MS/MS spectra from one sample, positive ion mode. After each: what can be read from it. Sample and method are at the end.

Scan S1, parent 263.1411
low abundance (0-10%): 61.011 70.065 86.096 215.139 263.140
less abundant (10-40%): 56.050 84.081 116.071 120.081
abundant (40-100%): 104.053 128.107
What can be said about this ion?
[M+H]+ of C11H22N2O3S; a weak lead is Met-Leu, CSCCC(N)C(=O)NC(CC(C)C)C(=O)O or something close to it. Class: Carboxylic acids and derivatives. (p = 0.52). Retention 1.5 min.
Peaks:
  263.140 C11H23N2O3S+ precursor
  215.139 C10H19N2O3+ (CH4S lost)
  128.107 C7H14NO+
  120.081 C8H10N+
  116.071 C5H10NO2+
  104.053 C4H10NS+
  86.096 C5H12N+
  84.081 C5H10N+
  70.065 C4H8N+
  61.011 C2H5S+
  56.050 C3H6N+

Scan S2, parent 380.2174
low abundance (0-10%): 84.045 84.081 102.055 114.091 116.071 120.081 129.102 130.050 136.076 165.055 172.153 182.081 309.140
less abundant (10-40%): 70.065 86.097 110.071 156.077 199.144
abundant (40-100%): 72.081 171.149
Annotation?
[M+H]+ of C19H29N3O5; a weak lead is Val-Val-Tyr, CC(C)C(N)C(=O)NC(C(=O)NC(Cc1ccc(O)cc1)C(=O)O)C(C)C or something close to it. Class: Polypeptides. (p = 0.69). Retention 1.6 min.
Structure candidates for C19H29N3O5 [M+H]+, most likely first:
  69% Val-Val-Tyr, CC(C)C(N)C(=O)NC(C(=O)NC(Cc1ccc(O)cc1)C(=O)O)C(C)C
  31% something else
Peaks:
  199.144 C10H19N2O2+
  182.081 C9H12NO3+
  171.149 C9H19N2O+
  165.055 C9H9O3+
  156.077 C6H10N3O2+
  136.076 C8H10NO+
  130.050 C5H8NO3+
  129.102 C6H13N2O+
  120.081 C8H10N+
  116.071 C5H10NO2+
  114.091 C6H12NO+
  110.071 C5H8N3+
  102.055 C4H8NO2+
  86.097 C5H12N+
  84.081 C5H10N+
  84.045 C4H6NO+
  72.081 C4H10N+
  70.065 C4H8N+

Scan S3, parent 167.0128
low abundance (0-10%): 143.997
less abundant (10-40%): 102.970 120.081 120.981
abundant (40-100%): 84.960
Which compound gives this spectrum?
Likely calcium adduct ion: CaC5H7N2O2+. (p = 0.86). Retention 1.6 min.

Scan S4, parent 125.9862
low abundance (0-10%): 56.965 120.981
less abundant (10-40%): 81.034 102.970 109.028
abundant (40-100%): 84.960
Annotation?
Likely inorganic or metal-containing ion. (p = 0.80). Retention 1.6 min.

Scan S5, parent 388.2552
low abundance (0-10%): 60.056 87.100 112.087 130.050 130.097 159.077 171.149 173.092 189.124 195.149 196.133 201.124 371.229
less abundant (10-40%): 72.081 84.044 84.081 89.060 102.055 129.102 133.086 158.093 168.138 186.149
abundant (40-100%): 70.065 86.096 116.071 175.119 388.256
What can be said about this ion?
Ion C17H34N5O5+, likely [M+H]+ of C17H33N5O5; structure open. (p = 0.85). Retention 1.6 min.
Peaks:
  388.256 C17H34N5O5+ precursor
  371.229 C17H31N4O5+ (NH3 lost)
  201.124 C9H17N2O3+
  196.133 C11H18NO2+
  195.149 C11H19N2O+
  189.124 C8H17N2O3+
  186.149 C10H20NO2+
  175.119 C6H15N4O2+
  173.092 C7H13N2O3+
  171.149 C9H19N2O+
  168.138 C10H18NO+
  159.077 C6H11N2O3+
  158.093 C6H12N3O2+
  130.097 C5H12N3O+
  130.050 C5H8NO3+
  129.102 C6H13N2O+
  116.071 C5H10NO2+
  112.087 C5H10N3+
  102.055 C4H8NO2+
  86.096 C5H12N+
  84.081 C5H10N+
  84.044 C4H6NO+
  72.081 C4H10N+
  70.065 C4H8N+

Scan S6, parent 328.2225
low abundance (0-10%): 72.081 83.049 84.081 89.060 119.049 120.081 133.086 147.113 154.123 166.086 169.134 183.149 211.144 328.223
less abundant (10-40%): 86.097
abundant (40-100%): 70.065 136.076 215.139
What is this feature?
[M+H]+ of C16H29N3O4; a weak lead is Ile-Pro-Val, CCC(C)C(N)C(=O)N1CCCC1C(=O)NC(C(=O)O)C(C)C or something close to it. (p = 0.52). Retention 1.8 min.
Peaks:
  328.223 C16H30N3O4+ precursor
  215.139 C10H19N2O3+
  211.144 C11H19N2O2+
  183.149 C10H19N2O+
  169.134 C9H17N2O+
  166.086 C9H12NO2+
  154.123 C9H16NO+
  147.113 C6H15N2O2+
  136.076 C8H10NO+
  120.081 C8H10N+
  119.049 C8H7O+
  86.097 C5H12N+
  84.081 C5H10N+
  83.049 C5H7O+
  72.081 C4H10N+
  70.065 C4H8N+

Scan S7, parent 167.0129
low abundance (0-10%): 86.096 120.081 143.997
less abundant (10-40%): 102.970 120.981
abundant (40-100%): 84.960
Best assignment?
Likely calcium adduct ion: CaC5H7N2O2+. (p = 0.86). Retention 1.8 min.

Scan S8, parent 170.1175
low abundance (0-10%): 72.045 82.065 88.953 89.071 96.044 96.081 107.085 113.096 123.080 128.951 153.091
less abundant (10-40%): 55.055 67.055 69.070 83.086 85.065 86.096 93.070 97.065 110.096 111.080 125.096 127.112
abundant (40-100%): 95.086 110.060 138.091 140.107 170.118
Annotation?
Ion C9H16NO2+, likely [M+H]+ of C9H15NO2; structure open. (p = 0.84). Retention 1.9 min.
Peaks:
  170.118 C9H16NO2+ precursor
  153.091 C9H13O2+ (NH3 lost)
  140.107 C8H14NO+ (CH2O lost)
  138.091 C8H12NO+ (CH4O lost)
  127.112 C8H15O+ (HNCO lost)
  125.096 C8H13O+ (CH3NO lost)
  123.080 C8H11O+ (CH5NO lost)
  113.096 C7H13O+ (C2H3NO lost)
  111.080 C7H11O+ (C2H5NO lost)
  110.096 C7H12N+ (C2H4O2 lost)
  110.060 C6H8NO+ (C3H8O lost)
  107.085 C8H11+ (CH5NO2 lost)
  97.065 C6H9O+ (C3H7NO lost)
  96.081 C6H10N+ (C3H6O2 lost)
  96.044 C5H6NO+ (C4H10O lost)
  95.086 C7H11+ (C2H5NO2 lost)
  93.070 C7H9+ (C2H7NO2 lost)
  86.096 C5H12N+ (C4H4O2 lost)
  85.065 C5H9O+ (C4H7NO lost)
  83.086 C6H11+ (C3H5NO2 lost)
  82.065 C5H8N+ (C4H8O2 lost)
  72.045 C3H6NO+ (C6H10O lost)
  69.070 C5H9+
  67.055 C5H7+
  55.055 C4H7+

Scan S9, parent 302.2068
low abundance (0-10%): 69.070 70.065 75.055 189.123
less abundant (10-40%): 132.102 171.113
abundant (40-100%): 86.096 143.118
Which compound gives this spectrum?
[M+H]+ of C14H27N3O4; a weak lead is Gly-Leu-Ile, CCC(C)C(NC(=O)C(CC(C)C)NC(=O)CN)C(=O)O or something close to it. (p = 0.50). Retention 1.9 min.
Structure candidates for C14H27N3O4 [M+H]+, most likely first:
  17% Gly-Ile-Ile, CCC(C)C(NC(=O)C(NC(=O)CN)C(C)CC)C(=O)O
  5% Gly-Leu-Ile, CCC(C)C(NC(=O)C(CC(C)C)NC(=O)CN)C(=O)O
  4% Gly-Ile-Leu, CCC(C)C(NC(=O)CN)C(=O)NC(CC(C)C)C(=O)O
  74% something else
Peaks:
  189.123 C8H17N2O3+
  171.113 C8H15N2O2+
  143.118 C7H15N2O+
  132.102 C6H14NO2+
  86.096 C5H12N+
  75.055 C2H7N2O+
  70.065 C4H8N+
  69.070 C5H9+

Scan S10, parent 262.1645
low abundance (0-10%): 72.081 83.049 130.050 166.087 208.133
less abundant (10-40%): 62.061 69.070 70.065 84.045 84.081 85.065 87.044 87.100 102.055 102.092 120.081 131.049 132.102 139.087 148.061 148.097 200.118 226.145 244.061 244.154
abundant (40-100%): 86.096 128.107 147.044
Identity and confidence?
Best ion formula, uncertain: C12H24NO5+. Class: Carboxylic acids and derivatives. (p = 0.84). Retention 2.1 min.
Peaks:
  244.154 C12H22NO4+ (H2O lost)
  226.145 C12H20NO3+ (2 H2O lost)
  208.133 C12H18NO2+ (3 H2O lost)
  166.087 C9H12NO2+ (C3H12O3 lost)
  148.097 C6H14NO3+
  148.061 C5H10NO4+
  132.102 C6H14NO2+
  131.049 C9H7O+
  130.050 C5H8NO3+
  128.107 C7H14NO+
  120.081 C8H10N+
  102.092 C5H12NO+
  102.055 C4H8NO2+
  87.044 C4H7O2+
  86.096 C5H12N+
  85.065 C5H9O+
  84.081 C5H10N+
  84.045 C4H6NO+
  83.049 C5H7O+
  72.081 C4H10N+
  70.065 C4H8N+
  69.070 C5H9+
  62.061 C2H8NO+

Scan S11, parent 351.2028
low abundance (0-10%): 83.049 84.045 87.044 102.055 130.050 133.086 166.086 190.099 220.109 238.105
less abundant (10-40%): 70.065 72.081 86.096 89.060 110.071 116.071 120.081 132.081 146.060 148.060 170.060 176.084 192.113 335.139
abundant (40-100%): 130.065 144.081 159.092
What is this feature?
By mass alone: 159.092 C10H11N2+, 144.081 C10H10N+, 132.081 C9H10N+, 130.065 C9H8N+, 130.050 C5H8NO3+, 120.081 C8H10N+, 116.071 C5H10NO2+, 110.071 C5H8N3+, 102.055 C4H8NO2+, 89.060 C4H9O2+, 87.044 C4H7O2+, 86.096 C5H12N+, 84.045 C4H6NO+, 83.049 C5H7O+, 72.081 C4H10N+, 70.065 C4H8N+. Commonly read as 159.092 (tryptophan immonium), 130.065 (indole methylene), 120.081 (phenylalanine immonium), though other structures fit. Ranked ion formulas (unconfirmed): C17H27N4O4+ (score 0.36, explains 93%). Retention 2.2 min.

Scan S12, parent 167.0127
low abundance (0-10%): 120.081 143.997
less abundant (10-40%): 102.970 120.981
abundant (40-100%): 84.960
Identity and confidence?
Likely inorganic or metal-containing ion. (p = 0.80). Retention 2.3 min.

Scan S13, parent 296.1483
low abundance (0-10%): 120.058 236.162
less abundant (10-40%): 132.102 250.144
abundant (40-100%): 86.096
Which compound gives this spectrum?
Best ion formula, uncertain: C13H23NNaO5+. Another ion of the same compound would help confirm this. (p = 0.83). Retention 2.4 min.
Peaks:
  132.102 C6H14NO2+
  86.096 C5H12N+

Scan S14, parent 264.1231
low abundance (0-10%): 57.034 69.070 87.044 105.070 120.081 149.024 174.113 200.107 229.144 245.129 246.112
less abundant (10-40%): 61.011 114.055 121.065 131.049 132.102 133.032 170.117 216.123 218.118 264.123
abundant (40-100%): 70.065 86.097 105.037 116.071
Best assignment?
Tentatively O=C(O)C1CCCN1C(=O)C(O)Cc1ccccc1 (C14H17NO4, [M+H]+). Class: Carboxylic acids and derivatives. (p = 0.65). Retention 2.4 min.
Structure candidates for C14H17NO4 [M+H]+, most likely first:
  65% O=C(O)C1CCCN1C(=O)C(O)Cc1ccccc1
  35% something else
Peaks:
  264.123 C14H18NO4+ precursor
  246.112 C14H16NO3+ (H2O lost)
  218.118 C13H16NO2+ (CH2O2 lost)
  200.107 C13H14NO+ (CH2O2 + H2O lost)
  149.024 C8H5O3+
  132.102 C6H14NO2+
  131.049 C9H7O+
  121.065 C8H9O+
  120.081 C8H10N+
  116.071 C5H10NO2+
  114.055 C5H8NO2+
  105.070 C8H9+
  87.044 C4H7O2+
  86.097 C5H12N+
  70.065 C4H8N+
  69.070 C5H9+
  57.034 C3H5O+

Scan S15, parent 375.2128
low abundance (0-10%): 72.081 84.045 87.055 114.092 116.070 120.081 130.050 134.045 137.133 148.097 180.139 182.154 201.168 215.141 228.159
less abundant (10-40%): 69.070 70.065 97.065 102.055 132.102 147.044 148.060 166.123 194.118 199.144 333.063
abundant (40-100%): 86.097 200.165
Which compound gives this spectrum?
Best ion formula, uncertain: C17H31N2O7+. (p = 0.59). Retention 2.6 min.
Peaks:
  228.159 C12H22NO3+
  200.165 C11H22NO2+
  199.144 C10H19N2O2+
  194.118 C11H16NO2+
  182.154 C11H20NO+
  180.139 C11H18NO+
  166.123 C10H16NO+
  148.097 C6H14NO3+
  148.060 C5H10NO4+
  147.044 C9H7O2+
  137.133 C10H17+
  134.045 C4H8NO4+
  132.102 C6H14NO2+
  130.050 C5H8NO3+
  120.081 C8H10N+
  116.070 C5H10NO2+
  114.092 C6H12NO+
  102.055 C4H8NO2+
  97.065 C6H9O+
  87.055 C3H7N2O+
  86.097 C5H12N+
  84.045 C4H6NO+
  72.081 C4H10N+
  70.065 C4H8N+
  69.070 C5H9+

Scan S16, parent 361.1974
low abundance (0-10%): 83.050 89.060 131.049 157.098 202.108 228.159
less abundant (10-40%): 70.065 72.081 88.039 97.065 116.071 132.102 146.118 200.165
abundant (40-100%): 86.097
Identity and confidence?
Best ion formula, uncertain: C16H29N2O7+. Another ion of the same compound would help confirm this. (p = 0.83). Retention 2.6 min.
Peaks:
  228.159 C12H22NO3+
  202.108 C9H16NO4+
  200.165 C11H22NO2+
  157.098 C7H13N2O2+
  146.118 C7H16NO2+
  132.102 C6H14NO2+
  131.049 C9H7O+
  116.071 C5H10NO2+
  97.065 C6H9O+
  89.060 C4H9O2+
  88.039 C3H6NO2+
  86.097 C5H12N+
  83.050 C5H7O+
  72.081 C4H10N+
  70.065 C4H8N+

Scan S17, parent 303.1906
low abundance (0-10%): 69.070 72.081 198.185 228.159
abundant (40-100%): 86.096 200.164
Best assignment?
By mass alone: 86.096 C5H12N+, 72.081 C4H10N+. Commonly read as 86.096 (leucine or isoleucine immonium), though other structures fit. Ranked ion formulas (unconfirmed): C14H27N2O5+ (score 0.38, explains 82%). Retention 2.6 min.

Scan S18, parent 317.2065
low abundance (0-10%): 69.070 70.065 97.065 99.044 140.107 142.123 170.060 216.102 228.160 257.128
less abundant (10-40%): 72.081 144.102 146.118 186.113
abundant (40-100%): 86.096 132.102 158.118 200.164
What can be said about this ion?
Best ion formula, uncertain: C15H29N2O5+. Another ion of the same compound would help confirm this. (p = 0.54). Retention 2.7 min.
Peaks:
  228.160 C12H22NO3+ (C3H7NO2 lost)
  200.164 C11H22NO2+
  186.113 C9H16NO3+
  170.060 C11H8NO+
  158.118 C8H16NO2+
  146.118 C7H16NO2+
  144.102 C7H14NO2+
  142.123 C8H16NO+
  140.107 C8H14NO+
  132.102 C6H14NO2+
  99.044 C5H7O2+
  97.065 C6H9O+
  86.096 C5H12N+
  72.081 C4H10N+
  70.065 C4H8N+
  69.070 C5H9+

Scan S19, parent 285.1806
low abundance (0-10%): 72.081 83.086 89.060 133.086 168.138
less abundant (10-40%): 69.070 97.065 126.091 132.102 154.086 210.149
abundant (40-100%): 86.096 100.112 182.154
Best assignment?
Ion C14H25N2O4+, likely [M+H]+ of C14H24N2O4; structure open. (p = 0.79). Retention 2.7 min.
Peaks:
  210.149 C12H20NO2+ (C2H5NO2 lost)
  182.154 C11H20NO+
  168.138 C10H18NO+
  154.086 C8H12NO2+
  132.102 C6H14NO2+
  126.091 C7H12NO+
  100.112 C6H14N+
  97.065 C6H9O+
  86.096 C5H12N+
  83.086 C6H11+
  72.081 C4H10N+
  69.070 C5H9+

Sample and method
Source given for the study: environmental samples
Instrument: Q Exactive
Preparation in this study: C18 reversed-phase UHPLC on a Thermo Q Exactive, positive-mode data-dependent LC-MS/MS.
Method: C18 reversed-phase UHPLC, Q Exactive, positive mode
Project: EMP 500 Metabolomics
